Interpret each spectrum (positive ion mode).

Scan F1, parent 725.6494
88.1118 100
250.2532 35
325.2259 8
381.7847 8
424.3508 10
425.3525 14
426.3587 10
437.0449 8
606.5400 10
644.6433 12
Ion formula probably C44H86NO6+. The selected precursor is its M+1 isotope peak. Retention 19.1 min. CE 30.

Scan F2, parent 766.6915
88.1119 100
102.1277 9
Ion formula probably C47H92NO6+. Retention 19.1 min. CE 30.

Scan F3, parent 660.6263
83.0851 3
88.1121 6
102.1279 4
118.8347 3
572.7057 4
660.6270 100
Tentatively the lipid Cer 41:0;O2 (C41H83NO3, [M+Na]+). This ion alone may not settle the call. Retention 19.1 min. CE 30.

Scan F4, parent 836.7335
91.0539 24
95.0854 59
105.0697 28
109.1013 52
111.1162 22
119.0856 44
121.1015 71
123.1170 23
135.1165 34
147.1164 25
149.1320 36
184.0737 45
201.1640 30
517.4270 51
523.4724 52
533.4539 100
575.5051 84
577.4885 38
By mass alone: 149.1320 C11H17+, 147.1164 C11H15+, 135.1165 C10H15+, 119.0856 C9H11+, 109.1013 C8H13+, 105.0697 C8H9+, 95.0854 C7H11+, 91.0539 C7H7+. Commonly read as 91.0539 (benzyl or tropylium), though other structures fit. Retention 19.1 min. CE 30.

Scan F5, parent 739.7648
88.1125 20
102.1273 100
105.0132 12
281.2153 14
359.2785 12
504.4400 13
Tentative formulas, best first: C47H99N2O3+ (score 0.20, explains 35%). By mass alone: 102.1273 C6H16N+. Retention 19.1 min. CE 30.

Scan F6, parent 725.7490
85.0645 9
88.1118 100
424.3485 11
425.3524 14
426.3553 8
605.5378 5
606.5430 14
Tentative formulas, best first: C46H97N2O3+ (score 0.27, explains 40%). By mass alone: 88.1118 C5H14N+, 85.0645 C5H9O+. The spectrum may be mixed. Retention 19.1 min. CE 30.

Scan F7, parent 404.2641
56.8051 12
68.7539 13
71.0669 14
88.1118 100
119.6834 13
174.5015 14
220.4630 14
Ion formula probably C20H38NO7+. This ion alone may not settle the call. Retention 19.1 min. CE 30.

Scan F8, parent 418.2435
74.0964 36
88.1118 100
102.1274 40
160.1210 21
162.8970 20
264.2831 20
Tentative formulas, best first: C20H36NO8+ (score 0.44, explains 62%). By mass alone: 102.1274 C6H16N+, 88.1118 C5H14N+, 74.0964 C4H12N+. The spectrum may be mixed. Retention 19.1 min. CE 30.

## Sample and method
Sample origin: Caenorhabditis elegans
Acquired on: Thermo Orbitrap ID-X Tribrid
Method: positive mode lipidomics, C18
Time: day 1 adult
Medium: NGM plates with OP50, 51 mM NaCl
Material: whole worms (day 1 adults)
Genotype: wild type
Sample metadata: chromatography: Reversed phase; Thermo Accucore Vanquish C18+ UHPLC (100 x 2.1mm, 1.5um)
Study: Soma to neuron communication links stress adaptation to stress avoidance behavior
